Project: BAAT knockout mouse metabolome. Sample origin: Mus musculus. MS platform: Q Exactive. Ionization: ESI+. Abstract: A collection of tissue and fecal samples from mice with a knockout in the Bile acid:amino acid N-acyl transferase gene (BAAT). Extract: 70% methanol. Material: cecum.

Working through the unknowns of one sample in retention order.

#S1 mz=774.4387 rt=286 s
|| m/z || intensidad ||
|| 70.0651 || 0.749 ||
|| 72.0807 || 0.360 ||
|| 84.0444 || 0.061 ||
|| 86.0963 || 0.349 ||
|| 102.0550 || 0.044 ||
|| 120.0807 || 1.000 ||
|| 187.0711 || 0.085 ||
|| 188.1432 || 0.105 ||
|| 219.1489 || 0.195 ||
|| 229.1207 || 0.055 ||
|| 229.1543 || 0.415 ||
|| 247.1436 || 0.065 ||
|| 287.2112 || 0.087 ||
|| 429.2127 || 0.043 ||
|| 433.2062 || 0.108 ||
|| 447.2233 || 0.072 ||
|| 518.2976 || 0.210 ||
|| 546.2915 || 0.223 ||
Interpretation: Likely formula C38H59N7O10 ([M+H]+, ion C38H60N7O10+). (p = 0.88).
Fragment ions: 70.0651 C4H8N+ | 72.0807 C4H10N+ | 84.0444 C4H6NO+ | 86.0963 C5H12N+ | 102.0550 C4H8NO2+ | 120.0807 C8H10N+ | 187.0711 C7H11N2O4+ | 188.1432 C13H18N+ | 219.1489 C13H19N2O+ | 229.1543 C11H21N2O3+ | 247.1436 C14H19N2O2+ | 287.2112 C18H27N2O+ | 546.2915 C27H40N5O7+

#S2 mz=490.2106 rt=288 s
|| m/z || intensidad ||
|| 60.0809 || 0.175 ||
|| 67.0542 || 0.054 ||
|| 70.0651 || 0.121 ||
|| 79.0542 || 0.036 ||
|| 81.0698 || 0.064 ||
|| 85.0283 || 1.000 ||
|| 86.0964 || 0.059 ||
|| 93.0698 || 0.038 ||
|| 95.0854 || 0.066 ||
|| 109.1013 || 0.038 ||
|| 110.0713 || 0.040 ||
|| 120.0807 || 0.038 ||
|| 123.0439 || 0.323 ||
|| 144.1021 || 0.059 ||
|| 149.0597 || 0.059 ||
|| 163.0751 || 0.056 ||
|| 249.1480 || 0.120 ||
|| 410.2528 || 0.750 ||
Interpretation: Likely formula C22H35NO9S ([M+H]+, ion C22H36NO9S+). (p = 0.86).
Chance of each structure for C22H35NO9S [M+H]+: C[N+](C)(C)CC(CC(=O)[O-])OC(=O)CCCCCCCCc1ccc(O)c(OS(=O)(=O)O)c1 (in silico), p=8% | C[N+](C)(C)CC(CC(=O)[O-])OC(=O)CCCCCCCCc1cc(O)cc(OS(=O)(=O)O)c1 (in silico), p=6% | C[N+](C)(C)CC(CC(=O)[O-])OC(=O)CCCCCCCCc1ccc(OS(=O)(=O)O)c(O)c1 (in silico), p=3% | none of these, p=83%
Fragment ions: 60.0809 C3H10N+ | 67.0542 C5H7+ | 70.0651 C4H8N+ | 81.0698 C6H9+ | 85.0283 C4H5O2+ | 86.0964 C5H12N+ | 95.0854 C7H11+ | 123.0439 C7H7O2+ | 144.1021 C7H14NO2+ | 149.0597 C9H9O2+ | 163.0751 C10H11O2+ | 249.1480 C15H21O3+ | 410.2528 C22H36NO6+ loss of SO3

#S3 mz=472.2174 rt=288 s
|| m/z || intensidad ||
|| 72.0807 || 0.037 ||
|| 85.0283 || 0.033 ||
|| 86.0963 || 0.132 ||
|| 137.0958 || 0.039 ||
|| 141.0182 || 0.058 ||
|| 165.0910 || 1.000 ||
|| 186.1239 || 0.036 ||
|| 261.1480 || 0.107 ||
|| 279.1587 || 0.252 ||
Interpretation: [M+NH4]+ of C22H30O10; probably alpha-CEHC glucuronide, Cc1c(C)c2c(c(C)c1OC1OC(C(=O)O)C(O)C(O)C1O)CCC(C)(CCC(=O)O)O2 or a near isomer. Likely class: Organooxygen compounds. (p = 0.75).
Chance of each structure for C22H30O10 [M+NH4]+: alpha-CEHC glucuronide, Cc1c(C)c2c(c(C)c1OC1OC(C(=O)O)C(O)C(O)C1O)CCC(C)(CCC(=O)O)O2, p=29% | none of these, p=71%
Fragment ions: 141.0182 C6H5O4+ | 165.0910 C10H13O2+ | 261.1480 C16H21O3+ | 279.1587 C16H23O4+ loss of C6H11NO6

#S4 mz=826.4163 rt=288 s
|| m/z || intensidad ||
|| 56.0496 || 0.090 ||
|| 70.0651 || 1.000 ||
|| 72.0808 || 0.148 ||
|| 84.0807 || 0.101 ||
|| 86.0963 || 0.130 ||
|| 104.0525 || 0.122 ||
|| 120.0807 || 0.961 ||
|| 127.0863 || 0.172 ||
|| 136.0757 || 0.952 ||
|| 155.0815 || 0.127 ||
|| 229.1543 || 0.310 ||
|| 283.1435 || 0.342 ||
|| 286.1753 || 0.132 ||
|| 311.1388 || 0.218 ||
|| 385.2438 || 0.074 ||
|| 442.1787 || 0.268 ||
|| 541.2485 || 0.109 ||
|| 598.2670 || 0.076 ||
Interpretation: Small ions: 155.0815 C7H11N2O2+, 136.0757 C8H10NO+, 127.0863 C6H11N2O+, 120.0807 C8H10N+, 86.0963 C5H12N+, 84.0807 C5H10N+, 72.0808 C4H10N+, 70.0651 C4H8N+, 56.0496 C3H6N+. Often a marker: 136.0757 (tyrosine immonium), 120.0807 (phenylalanine immonium), 70.0651 (proline immonium); isomers are possible.

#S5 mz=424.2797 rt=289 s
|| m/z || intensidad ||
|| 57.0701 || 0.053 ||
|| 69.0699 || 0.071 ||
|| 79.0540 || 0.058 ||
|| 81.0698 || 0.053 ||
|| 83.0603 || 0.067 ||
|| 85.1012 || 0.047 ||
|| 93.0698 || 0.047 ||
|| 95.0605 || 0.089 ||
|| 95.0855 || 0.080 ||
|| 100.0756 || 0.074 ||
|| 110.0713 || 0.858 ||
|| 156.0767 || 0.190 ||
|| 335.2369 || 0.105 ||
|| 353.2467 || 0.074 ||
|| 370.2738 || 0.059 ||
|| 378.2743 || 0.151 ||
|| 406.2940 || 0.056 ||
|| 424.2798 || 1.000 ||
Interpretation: Likely formula C22H37N3O5 ([M+H]+, ion C22H38N3O5+). Likely class: Carboxylic acids and derivatives. (p = 0.88).
Chance of each structure for C22H37N3O5 [M+H]+: O=C(O)CCCCCCCCCCCCCCC(=O)NC(Cc1cnc[nH]1)C(=O)O (in silico), p=18% | none of these, p=82%
Fragment ions: 57.0701 C4H9+ | 69.0699 C5H9+ | 79.0540 C6H7+ | 81.0698 C6H9+ | 83.0603 C4H7N2+ | 85.1012 C6H13+ | 93.0698 C7H9+ | 95.0605 C5H7N2+ | 95.0855 C7H11+ | 100.0756 C5H10NO+ | 110.0713 C5H8N3+ | 156.0767 C6H10N3O2+ | 378.2743 C21H36N3O3+ loss of CH2O2 | 424.2798 C22H38N3O5+ precursor

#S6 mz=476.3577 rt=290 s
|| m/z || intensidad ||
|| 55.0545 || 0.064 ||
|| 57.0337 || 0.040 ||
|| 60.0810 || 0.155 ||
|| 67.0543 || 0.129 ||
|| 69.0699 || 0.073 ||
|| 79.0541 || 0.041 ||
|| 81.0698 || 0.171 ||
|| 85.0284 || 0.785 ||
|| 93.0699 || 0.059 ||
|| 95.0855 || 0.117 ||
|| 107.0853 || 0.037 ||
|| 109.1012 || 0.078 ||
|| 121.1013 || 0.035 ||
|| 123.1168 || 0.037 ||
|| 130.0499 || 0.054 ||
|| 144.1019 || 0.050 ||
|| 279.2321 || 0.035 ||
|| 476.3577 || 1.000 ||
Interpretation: Tentatively the lipid CAR 18:0;O3 (C25H49NO7, [M+H]+). (p = 0.82).
Fragment ions: 55.0545 C4H7+ | 57.0337 C3H5O+ | 60.0810 C3H10N+ | 67.0543 C5H7+ | 69.0699 C5H9+ | 79.0541 C6H7+ | 81.0698 C6H9+ | 85.0284 C4H5O2+ | 93.0699 C7H9+ | 95.0855 C7H11+ | 107.0853 C8H11+ | 109.1012 C8H13+ | 121.1013 C9H13+ | 123.1168 C9H15+ | 130.0499 C5H8NO3+ | 144.1019 C7H14NO2+ | 476.3577 C25H50NO7+ precursor

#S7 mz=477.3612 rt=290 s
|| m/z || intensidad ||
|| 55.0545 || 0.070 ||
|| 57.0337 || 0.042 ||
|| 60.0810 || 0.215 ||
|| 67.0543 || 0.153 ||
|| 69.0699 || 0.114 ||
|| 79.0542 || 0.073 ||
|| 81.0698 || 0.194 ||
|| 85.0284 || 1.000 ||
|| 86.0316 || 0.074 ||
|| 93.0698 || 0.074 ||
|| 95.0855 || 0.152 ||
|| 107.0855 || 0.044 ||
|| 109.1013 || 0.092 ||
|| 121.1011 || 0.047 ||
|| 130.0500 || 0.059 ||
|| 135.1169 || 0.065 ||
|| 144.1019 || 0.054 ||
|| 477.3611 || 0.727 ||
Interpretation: Tentatively the lipid CAR 18:0;O3 (C25H49NO7, [M+H]+). What was isolated is the M+1 isotope of that ion. (p = 0.74)

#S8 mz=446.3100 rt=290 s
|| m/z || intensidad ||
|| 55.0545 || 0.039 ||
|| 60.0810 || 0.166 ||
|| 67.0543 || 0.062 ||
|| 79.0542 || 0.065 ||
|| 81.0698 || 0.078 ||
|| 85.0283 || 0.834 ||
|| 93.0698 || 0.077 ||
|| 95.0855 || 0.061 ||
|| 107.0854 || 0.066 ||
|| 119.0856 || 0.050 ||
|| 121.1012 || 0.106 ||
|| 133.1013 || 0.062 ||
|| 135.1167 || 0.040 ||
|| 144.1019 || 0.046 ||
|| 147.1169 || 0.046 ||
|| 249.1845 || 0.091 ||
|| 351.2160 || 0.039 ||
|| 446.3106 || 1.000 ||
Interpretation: Tentatively the lipid CAR 16:1;O3 (C23H43NO7, [M+H]+). (p = 0.86).
Fragment ions: 55.0545 C4H7+ | 60.0810 C3H10N+ | 67.0543 C5H7+ | 79.0542 C6H7+ | 81.0698 C6H9+ | 85.0283 C4H5O2+ | 93.0698 C7H9+ | 95.0855 C7H11+ | 107.0854 C8H11+ | 119.0856 C9H11+ | 121.1012 C9H13+ | 133.1013 C10H13+ | 135.1167 C10H15+ | 144.1019 C7H14NO2+ | 147.1169 C11H15+ | 351.2160 C20H31O5+ loss of C3H13NO2 | 446.3106 C23H44NO7+ precursor

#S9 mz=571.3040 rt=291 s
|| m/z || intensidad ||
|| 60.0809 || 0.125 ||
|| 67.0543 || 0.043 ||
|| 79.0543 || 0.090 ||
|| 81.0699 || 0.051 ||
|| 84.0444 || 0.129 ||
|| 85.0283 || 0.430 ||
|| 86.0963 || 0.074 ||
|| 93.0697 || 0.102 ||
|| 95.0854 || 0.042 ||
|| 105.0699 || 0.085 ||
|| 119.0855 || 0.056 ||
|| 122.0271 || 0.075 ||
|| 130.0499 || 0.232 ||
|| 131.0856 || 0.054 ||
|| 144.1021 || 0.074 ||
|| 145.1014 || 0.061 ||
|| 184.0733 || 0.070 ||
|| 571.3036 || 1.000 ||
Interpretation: Ion formula probably C26H48N2NaO8S+. Another ion of the same compound would help confirm this. (p = 0.90).
Fragment ions: 60.0809 C3H10N+ | 67.0543 C5H7+ | 79.0543 C6H7+ | 81.0699 C6H9+ | 84.0444 C4H6NO+ | 85.0283 C4H5O2+ | 86.0963 C5H12N+ | 93.0697 C7H9+ | 95.0854 C7H11+ | 105.0699 C8H9+ | 119.0855 C9H11+ | 122.0271 C3H8NO2S+ | 130.0499 C5H8NO3+ | 131.0856 C10H11+ | 144.1021 C7H14NO2+ | 145.1014 C11H13+ | 571.3036 C26H48N2NaO8S+ precursor

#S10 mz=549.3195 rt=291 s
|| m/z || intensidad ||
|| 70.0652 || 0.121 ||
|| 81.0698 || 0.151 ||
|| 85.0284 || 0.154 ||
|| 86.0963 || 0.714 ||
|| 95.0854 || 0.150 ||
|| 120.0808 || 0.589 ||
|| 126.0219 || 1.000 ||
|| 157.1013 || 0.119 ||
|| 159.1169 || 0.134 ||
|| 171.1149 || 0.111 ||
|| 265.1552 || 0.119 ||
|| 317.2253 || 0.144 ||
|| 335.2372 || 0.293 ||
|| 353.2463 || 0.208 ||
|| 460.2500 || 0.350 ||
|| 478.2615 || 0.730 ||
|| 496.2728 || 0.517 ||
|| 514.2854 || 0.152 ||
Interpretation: Likely formula C26H45NO8S ([M+NH4]+, ion C26H49N2O8S+). Likely class: Steroids and steroid derivatives. (p = 0.82).
Chance of each structure for C26H45NO8S [M+NH4]+: CC(CCC(=O)NCCS(=O)(=O)O)C1CCC2(O)C3C(O)CC4CC(O)CC(O)C4(C)C3CCC12C, p=7% | CC(CCC(=O)NCCS(=O)(=O)O)C1CCC2C3C(O)CC4C(O)C(O)CCC4(C)C3CC(O)C12C, p=4% | none of these, p=89%
Fragment ions: 70.0652 C4H8N+ | 81.0698 C6H9+ | 85.0284 C4H5O2+ | 86.0963 C5H12N+ | 95.0854 C7H11+ | 120.0808 C8H10N+ | 126.0219 C2H8NO3S+ | 157.1013 C12H13+ | 159.1169 C12H15+ | 265.1552 C14H21N2O3+ | 317.2253 C16H33N2O2S+ | 460.2500 C26H38NO4S+ loss of H11NO4 | 478.2615 C26H40NO5S+ loss of H9NO3 | 496.2728 C26H42NO6S+ loss of 2 H2O + NH3

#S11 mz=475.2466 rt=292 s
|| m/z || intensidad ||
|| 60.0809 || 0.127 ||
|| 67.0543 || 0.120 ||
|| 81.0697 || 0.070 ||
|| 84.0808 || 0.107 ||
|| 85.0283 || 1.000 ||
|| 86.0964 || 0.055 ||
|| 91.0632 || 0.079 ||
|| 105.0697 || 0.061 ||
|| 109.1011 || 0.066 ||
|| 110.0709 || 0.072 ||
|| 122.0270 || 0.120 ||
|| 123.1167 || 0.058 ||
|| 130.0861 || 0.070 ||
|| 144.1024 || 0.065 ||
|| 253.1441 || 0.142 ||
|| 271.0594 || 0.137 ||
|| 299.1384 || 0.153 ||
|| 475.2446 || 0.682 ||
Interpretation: Likely formula C22H38N2O7S ([M+H]+, ion C22H39N2O7S+). (p = 0.75).
Chance of each structure for C22H38N2O7S [M+H]+: CCCCCC=CC(CC(=O)OC(CC(=O)[O-])C[N+](C)(C)C)SCC(NC(C)=O)C(=O)O (in silico), p=15% | none of these, p=85%
Fragment ions: 60.0809 C3H10N+ | 67.0543 C5H7+ | 81.0697 C6H9+ | 84.0808 C5H10N+ | 85.0283 C4H5O2+ | 86.0964 C5H12N+ | 105.0697 C8H9+ | 109.1011 C8H13+ | 122.0270 C3H8NO2S+ | 123.1167 C9H15+ | 130.0861 C6H12NO2+ | 144.1024 C7H14NO2+ | 253.1441 C14H21O4+ | 271.0594 C7H15N2O7S+ | 475.2446 C22H39N2O7S+ precursor

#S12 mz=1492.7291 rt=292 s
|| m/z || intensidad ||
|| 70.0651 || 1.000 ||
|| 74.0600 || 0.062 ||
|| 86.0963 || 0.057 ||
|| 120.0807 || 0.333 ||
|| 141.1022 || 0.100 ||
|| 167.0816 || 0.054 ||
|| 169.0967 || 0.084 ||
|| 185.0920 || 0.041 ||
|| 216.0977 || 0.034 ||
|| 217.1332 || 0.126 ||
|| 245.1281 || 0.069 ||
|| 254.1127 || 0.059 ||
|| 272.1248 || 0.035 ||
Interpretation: Small ions: 169.0967 C8H13N2O2+, 167.0816 C8H11N2O2+, 141.1022 C7H13N2O+, 120.0807 C8H10N+, 86.0963 C5H12N+, 74.0600 C3H8NO+, 70.0651 C4H8N+. Often a marker: 120.0807 (phenylalanine immonium), 70.0651 (proline immonium); isomers are possible.

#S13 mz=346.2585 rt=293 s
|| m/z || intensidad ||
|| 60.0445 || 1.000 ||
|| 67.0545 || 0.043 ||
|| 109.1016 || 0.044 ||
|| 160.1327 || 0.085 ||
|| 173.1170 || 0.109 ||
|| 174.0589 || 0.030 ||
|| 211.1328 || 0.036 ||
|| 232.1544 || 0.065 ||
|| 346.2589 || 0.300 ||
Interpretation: Ion formula probably C18H36NO5+. This scan alone may not settle the call. (p = 0.89).
Fragment ions: 60.0445 C2H6NO+ | 67.0545 C5H7+ | 109.1016 C8H13+ | 160.1327 C8H18NO2+ loss of C10H18O3 | 173.1170 C9H17O3+ loss of C9H19NO2 | 232.1544 C11H22NO4+ loss of C7H14O | 346.2589 C18H36NO5+ precursor

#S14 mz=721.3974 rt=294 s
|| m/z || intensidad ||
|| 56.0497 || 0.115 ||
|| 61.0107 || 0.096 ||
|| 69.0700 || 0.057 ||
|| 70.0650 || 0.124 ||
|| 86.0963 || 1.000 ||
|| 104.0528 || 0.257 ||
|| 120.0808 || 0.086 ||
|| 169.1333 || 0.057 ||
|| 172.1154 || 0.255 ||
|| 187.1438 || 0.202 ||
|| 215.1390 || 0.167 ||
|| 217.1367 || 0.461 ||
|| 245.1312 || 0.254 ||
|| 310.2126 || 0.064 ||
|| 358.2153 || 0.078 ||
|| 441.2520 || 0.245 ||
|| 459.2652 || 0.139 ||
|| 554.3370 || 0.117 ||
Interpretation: Small ions: 169.1333 C9H17N2O+, 120.0808 C8H10N+, 86.0963 C5H12N+, 70.0650 C4H8N+, 69.0700 C5H9+, 56.0497 C3H6N+. Often a marker: 86.0963 (leucine or isoleucine immonium); isomers are possible.

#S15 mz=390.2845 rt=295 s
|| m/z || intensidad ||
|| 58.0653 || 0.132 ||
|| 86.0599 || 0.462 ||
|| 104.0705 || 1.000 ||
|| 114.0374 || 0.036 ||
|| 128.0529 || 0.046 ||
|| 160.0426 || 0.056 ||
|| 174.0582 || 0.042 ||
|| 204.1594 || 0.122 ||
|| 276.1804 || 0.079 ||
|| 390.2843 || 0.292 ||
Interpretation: Ion formula probably C20H40NO6+. This scan alone may not settle the call. (p = 0.73).
Fragment ions: 58.0653 C3H8N+ | 86.0599 C4H8NO+ | 104.0705 C4H10NO2+ | 204.1594 C10H22NO3+ loss of C10H18O3 | 276.1804 C13H26NO5+ loss of C7H14O | 390.2843 C20H40NO6+ precursor

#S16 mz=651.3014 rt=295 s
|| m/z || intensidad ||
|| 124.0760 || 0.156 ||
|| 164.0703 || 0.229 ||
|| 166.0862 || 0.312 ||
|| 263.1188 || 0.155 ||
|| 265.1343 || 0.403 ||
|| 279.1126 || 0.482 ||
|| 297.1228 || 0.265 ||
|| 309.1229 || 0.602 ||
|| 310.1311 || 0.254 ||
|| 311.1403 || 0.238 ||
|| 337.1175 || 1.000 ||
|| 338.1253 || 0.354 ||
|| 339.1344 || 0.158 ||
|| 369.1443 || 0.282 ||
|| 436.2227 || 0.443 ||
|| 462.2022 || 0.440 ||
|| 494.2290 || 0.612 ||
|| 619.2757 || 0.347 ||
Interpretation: Likely formula C34H42N4O9 ([M+H]+, ion C34H43N4O9+). (p = 0.78).
Fragment ions: 124.0760 C7H10NO+ | 164.0703 C9H10NO2+ | 166.0862 C9H12NO2+ | 265.1343 C17H17N2O+ | 279.1126 C17H15N2O2+ | 297.1228 C17H17N2O3+ | 309.1229 C18H17N2O3+ | 310.1311 C18H18N2O3+• | 311.1403 C21H17N3+• | 337.1175 C19H17N2O4+ | 338.1253 C19H18N2O4+• | 339.1344 C19H19N2O4+ | 369.1443 C20H21N2O5+ | 436.2227 C25H30N3O4+ | 462.2022 C26H28N3O5+ loss of C8H15NO4 | 494.2290 C27H32N3O6+ loss of C7H11NO3 | 619.2757 C33H39N4O8+ loss of CH4O

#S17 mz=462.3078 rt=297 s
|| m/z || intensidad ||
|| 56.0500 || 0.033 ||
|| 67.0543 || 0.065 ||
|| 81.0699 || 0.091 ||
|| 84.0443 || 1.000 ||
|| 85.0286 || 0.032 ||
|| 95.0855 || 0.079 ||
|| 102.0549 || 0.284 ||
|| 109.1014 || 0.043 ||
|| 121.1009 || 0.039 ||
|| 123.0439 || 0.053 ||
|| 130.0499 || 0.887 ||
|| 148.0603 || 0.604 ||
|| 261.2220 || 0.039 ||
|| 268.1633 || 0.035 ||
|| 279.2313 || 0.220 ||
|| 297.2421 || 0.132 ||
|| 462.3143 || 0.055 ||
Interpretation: Likely formula C23H43NO8 ([M+H]+, ion C23H44NO8+). (p = 0.79).
Chance of each structure for C23H43NO8 [M+H]+: O=C(O)CCC(NC(=O)CCCCCCCC(O)C(O)CCCCCCCCO)C(=O)O (in silico), p=15% | none of these, p=85%
Fragment ions: 67.0543 C5H7+ | 81.0699 C6H9+ | 84.0443 C4H6NO+ | 95.0855 C7H11+ | 102.0549 C4H8NO2+ | 109.1014 C8H13+ | 123.0439 C7H7O2+ | 130.0499 C5H8NO3+ | 148.0603 C5H10NO4+ | 279.2313 C18H31O2+ loss of C5H13NO6 | 297.2421 C18H33O3+ loss of C5H11NO5

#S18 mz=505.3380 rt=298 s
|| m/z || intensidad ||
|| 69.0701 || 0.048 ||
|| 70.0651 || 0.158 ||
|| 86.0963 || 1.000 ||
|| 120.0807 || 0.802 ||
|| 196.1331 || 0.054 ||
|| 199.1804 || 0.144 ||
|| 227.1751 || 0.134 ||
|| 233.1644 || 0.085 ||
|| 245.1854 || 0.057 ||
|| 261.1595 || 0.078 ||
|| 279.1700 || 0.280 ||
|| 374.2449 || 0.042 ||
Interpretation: [M+H]+ of C27H44N4O5; a weak lead is CC(C)CC(N)C(=O)NC(CC(C)C)C(=O)NC(CC(C)C)C(=O)NC(Cc1ccccc1)C(=O)O or something close to it. Likely class: Polypeptides. (p = 0.52).
Chance of each structure for C27H44N4O5 [M+H]+: CC(C)CC(N)C(=O)NC(CC(C)C)C(=O)NC(CC(C)C)C(=O)NC(Cc1ccccc1)C(=O)O, p=15% | CCC(C)C(N)C(=O)NC(C(=O)NC(C(=O)NC(Cc1ccccc1)C(=O)O)C(C)CC)C(C)CC, p=6% | none of these, p=79%
Fragment ions: 69.0701 C5H9+ | 70.0651 C4H8N+ | 86.0963 C5H12N+ | 120.0807 C8H10N+ | 196.1331 C11H18NO2+ | 199.1804 C11H23N2O+ | 227.1751 C12H23N2O2+ | 233.1644 C14H21N2O+ | 245.1854 C12H25N2O3+ | 261.1595 C15H21N2O2+ | 279.1700 C15H23N2O3+

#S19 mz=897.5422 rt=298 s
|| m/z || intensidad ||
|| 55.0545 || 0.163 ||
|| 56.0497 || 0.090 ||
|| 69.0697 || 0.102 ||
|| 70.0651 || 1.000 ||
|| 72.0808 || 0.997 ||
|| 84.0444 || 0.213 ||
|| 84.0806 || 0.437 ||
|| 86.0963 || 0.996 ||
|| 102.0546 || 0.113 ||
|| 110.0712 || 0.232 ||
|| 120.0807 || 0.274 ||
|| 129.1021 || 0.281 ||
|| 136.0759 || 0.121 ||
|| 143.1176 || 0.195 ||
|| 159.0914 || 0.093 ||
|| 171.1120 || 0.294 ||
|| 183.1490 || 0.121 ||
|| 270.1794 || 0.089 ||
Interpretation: Ion formula probably C48H78N2NaO12+. Another ion of the same compound would help confirm this. (p = 0.66).
Fragment ions: 55.0545 C4H7+ | 56.0497 C3H6N+ | 69.0697 C5H9+ | 70.0651 C4H8N+ | 72.0808 C4H10N+ | 84.0444 C4H6NO+ | 84.0806 C5H10N+ | 86.0963 C5H12N+ | 102.0546 C4H8NO2+ | 120.0807 C8H10N+ | 129.1021 C6H13N2O+ | 136.0759 C8H10NO+ | 143.1176 C7H15N2O+ | 159.0914 C10H11N2+ | 171.1120 C8H15N2O2+ | 183.1490 C10H19N2O+

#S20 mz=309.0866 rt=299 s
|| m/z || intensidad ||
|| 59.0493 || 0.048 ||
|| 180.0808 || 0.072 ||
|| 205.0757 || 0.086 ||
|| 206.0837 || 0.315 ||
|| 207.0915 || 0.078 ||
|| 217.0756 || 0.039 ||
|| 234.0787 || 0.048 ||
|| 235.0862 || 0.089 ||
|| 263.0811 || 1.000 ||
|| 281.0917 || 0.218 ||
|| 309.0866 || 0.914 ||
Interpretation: Likely Flazin, O=C(O)c1cc2c([nH]c3ccccc32)c(-c2ccc(CO)o2)n1 (C17H12N2O4, [M+H]+). Likely class: Harmala alkaloids. (p = 0.71).
Chance of each structure for C17H12N2O4 [M+H]+: Flazin, O=C(O)c1cc2c([nH]c3ccccc32)c(-c2ccc(CO)o2)n1, p=71% | none of these, p=29%
Fragment ions: 180.0808 C13H10N+ loss of C4H3NO4 | 205.0757 C14H9N2+ loss of C3H4O4 | 206.0837 C14H10N2+• | 207.0915 C14H11N2+ loss of C3H2O4 | 235.0862 C15H11N2O+ loss of C2H2O3 | 263.0811 C16H11N2O2+ loss of CH2O2 | 281.0917 C16H13N2O3+ loss of CO | 309.0866 C17H13N2O4+ precursor

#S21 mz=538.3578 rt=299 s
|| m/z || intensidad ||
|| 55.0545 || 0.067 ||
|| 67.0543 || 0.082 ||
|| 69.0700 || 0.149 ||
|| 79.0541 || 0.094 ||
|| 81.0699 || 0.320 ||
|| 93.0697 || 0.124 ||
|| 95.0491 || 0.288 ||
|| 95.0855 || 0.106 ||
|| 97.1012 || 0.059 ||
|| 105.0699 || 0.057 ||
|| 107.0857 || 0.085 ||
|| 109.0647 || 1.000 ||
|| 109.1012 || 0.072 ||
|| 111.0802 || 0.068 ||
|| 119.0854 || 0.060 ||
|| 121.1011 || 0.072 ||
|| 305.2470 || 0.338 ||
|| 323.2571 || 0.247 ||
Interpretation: Small ions: 121.1011 C9H13+, 119.0854 C9H11+, 111.0802 C7H11O+, 109.1012 C8H13+, 109.0647 C7H9O+, 107.0857 C8H11+, 105.0699 C8H9+, 97.1012 C7H13+, 95.0855 C7H11+, 95.0491 C6H7O+, 93.0697 C7H9+, 81.0699 C6H9+, 79.0541 C6H7+, 69.0700 C5H9+, 67.0543 C5H7+, 55.0545 C4H7+.

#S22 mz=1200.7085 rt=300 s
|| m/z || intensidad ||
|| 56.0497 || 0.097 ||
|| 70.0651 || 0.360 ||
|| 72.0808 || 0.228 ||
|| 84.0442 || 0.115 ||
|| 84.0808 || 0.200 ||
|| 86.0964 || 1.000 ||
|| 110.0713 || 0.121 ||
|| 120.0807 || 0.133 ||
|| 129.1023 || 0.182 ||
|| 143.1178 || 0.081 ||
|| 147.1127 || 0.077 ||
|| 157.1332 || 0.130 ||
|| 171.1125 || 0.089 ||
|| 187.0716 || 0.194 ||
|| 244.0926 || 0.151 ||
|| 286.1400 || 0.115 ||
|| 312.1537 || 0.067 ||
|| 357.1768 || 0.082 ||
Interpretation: Small ions: 171.1125 C8H15N2O2+, 157.1332 C8H17N2O+, 147.1127 C6H15N2O2+, 143.1178 C7H15N2O+, 129.1023 C6H13N2O+, 120.0807 C8H10N+, 110.0713 C5H8N3+, 86.0964 C5H12N+, 84.0808 C5H10N+, 84.0442 C4H6NO+, 72.0808 C4H10N+, 70.0651 C4H8N+, 56.0497 C3H6N+. Often a marker: 86.0964 (leucine or isoleucine immonium), 84.0808 (lysine or pipecolate immonium), 70.0651 (proline immonium); isomers are possible.

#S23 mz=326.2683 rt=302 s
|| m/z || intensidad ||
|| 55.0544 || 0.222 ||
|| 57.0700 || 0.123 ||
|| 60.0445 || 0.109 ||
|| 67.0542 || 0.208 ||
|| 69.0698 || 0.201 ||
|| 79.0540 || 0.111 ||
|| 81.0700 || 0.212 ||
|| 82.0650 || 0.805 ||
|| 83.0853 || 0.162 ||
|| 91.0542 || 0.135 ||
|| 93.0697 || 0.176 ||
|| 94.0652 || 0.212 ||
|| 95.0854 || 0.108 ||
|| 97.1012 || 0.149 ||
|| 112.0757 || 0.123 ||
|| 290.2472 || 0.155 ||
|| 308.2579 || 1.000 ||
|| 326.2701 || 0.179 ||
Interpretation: Tentatively the lipid SPB 19:3;O3 (C19H35NO3, [M+H]+). (p = 0.74).
Fragment ions: 55.0544 C4H7+ | 57.0700 C4H9+ | 60.0445 C2H6NO+ | 67.0542 C5H7+ | 69.0698 C5H9+ | 79.0540 C6H7+ | 81.0700 C6H9+ | 82.0650 C5H8N+ | 83.0853 C6H11+ | 91.0542 C7H7+ | 93.0697 C7H9+ | 94.0652 C6H8N+ | 95.0854 C7H11+ | 97.1012 C7H13+ | 112.0757 C6H10NO+ | 290.2472 C19H32NO+ loss of 2 H2O | 308.2579 C19H34NO2+ loss of H2O | 326.2701 C19H36NO3+ precursor

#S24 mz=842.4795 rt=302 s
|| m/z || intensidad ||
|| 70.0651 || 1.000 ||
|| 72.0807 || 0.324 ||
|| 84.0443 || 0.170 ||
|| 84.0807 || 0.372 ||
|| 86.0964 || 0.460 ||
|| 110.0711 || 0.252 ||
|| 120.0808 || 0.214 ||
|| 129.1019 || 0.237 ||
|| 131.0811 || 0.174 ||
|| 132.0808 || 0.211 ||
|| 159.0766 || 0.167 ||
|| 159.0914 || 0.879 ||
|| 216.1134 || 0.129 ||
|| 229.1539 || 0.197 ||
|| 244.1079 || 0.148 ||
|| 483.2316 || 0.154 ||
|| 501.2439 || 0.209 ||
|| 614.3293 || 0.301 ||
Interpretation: Small ions: 159.0914 C10H11N2+, 159.0766 C6H11N2O3+, 132.0808 C9H10N+, 131.0811 C5H11N2O2+, 129.1019 C6H13N2O+, 120.0808 C8H10N+, 110.0711 C5H8N3+, 86.0964 C5H12N+, 84.0807 C5H10N+, 84.0443 C4H6NO+, 72.0807 C4H10N+, 70.0651 C4H8N+. Often a marker: 159.0914 (tryptophan immonium), 120.0808 (phenylalanine immonium), 110.0711 (histidine immonium); isomers are possible.

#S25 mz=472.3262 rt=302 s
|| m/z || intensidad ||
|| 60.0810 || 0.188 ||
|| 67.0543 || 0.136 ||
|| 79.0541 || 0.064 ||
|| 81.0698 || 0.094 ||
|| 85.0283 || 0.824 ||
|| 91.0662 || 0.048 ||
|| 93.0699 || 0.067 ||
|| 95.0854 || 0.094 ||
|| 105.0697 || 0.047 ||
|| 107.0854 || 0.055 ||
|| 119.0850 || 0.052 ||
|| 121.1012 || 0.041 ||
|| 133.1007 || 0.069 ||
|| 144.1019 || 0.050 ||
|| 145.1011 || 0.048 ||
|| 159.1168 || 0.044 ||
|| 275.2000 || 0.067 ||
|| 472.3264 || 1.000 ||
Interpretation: Likely formula C25H45NO7 ([M+H]+, ion C25H46NO7+). Likely class: Fatty Acyls. (p = 0.96).
Fragment ions: 60.0810 C3H10N+ | 67.0543 C5H7+ | 79.0541 C6H7+ | 81.0698 C6H9+ | 85.0283 C4H5O2+ | 93.0699 C7H9+ | 95.0854 C7H11+ | 105.0697 C8H9+ | 107.0854 C8H11+ | 119.0850 C9H11+ | 121.1012 C9H13+ | 133.1007 C10H13+ | 144.1019 C7H14NO2+ | 145.1011 C11H13+ | 159.1168 C12H15+ | 472.3264 C25H46NO7+ precursor
